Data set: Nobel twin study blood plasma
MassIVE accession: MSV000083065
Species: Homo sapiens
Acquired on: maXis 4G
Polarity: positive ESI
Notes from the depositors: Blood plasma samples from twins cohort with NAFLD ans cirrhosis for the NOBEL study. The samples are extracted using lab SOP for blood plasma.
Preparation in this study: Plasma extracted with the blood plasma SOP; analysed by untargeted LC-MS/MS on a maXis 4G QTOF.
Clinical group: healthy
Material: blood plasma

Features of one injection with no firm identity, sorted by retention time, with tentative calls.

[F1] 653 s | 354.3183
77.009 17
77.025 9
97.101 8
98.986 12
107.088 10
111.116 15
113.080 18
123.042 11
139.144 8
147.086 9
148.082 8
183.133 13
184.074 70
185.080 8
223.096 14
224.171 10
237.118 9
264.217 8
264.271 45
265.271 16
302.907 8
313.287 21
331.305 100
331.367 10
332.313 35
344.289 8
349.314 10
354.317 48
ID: No annotation.

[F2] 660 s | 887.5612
91.055 8 C7H7+
104.106 10
111.118 7
173.135 8
184.070 21
197.048 8
243.210 9 C18H27+
266.993 10
267.209 9
285.215 8
325.990 7
341.305 31 C21H41O3+
342.316 29
395.316 8 C24H43O4+
403.031 7
423.367 9
520.825 8
547.272 8
625.469 9 C36H65O8+
625.519 68
626.518 27
627.468 7
627.538 100 C41H71O4+
628.541 66 C41H72O4+•
629.544 37
630.555 15 C41H74O4+•
872.649 11
885.537 10
ID: A weak lead: PI 38:4, C47H83O13P, [M+H]+. Confidence 0.57.

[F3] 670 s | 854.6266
86.095 4
125.000 9 C2H6O4P+
140.982 2
168.146 2
184.040 4 C11H6NO2+
184.073 100
185.075 6
186.052 2
240.091 2
246.088 2
253.074 2
268.010 3
277.957 2
283.018 3
350.903 2
452.151 2
478.290 2
487.376 2
599.511 2
772.540 2
808.008 3
808.593 3
809.016 4
836.618 11 C48H87NO8P+
837.628 11 C48H88NO8P+•
838.620 2
852.683 2
854.625 3 C48H89NO9P+ (precursor)
ID: Probably PC 40:4;O, C48H88NO9P, as [M+H]+. Confidence 0.74.
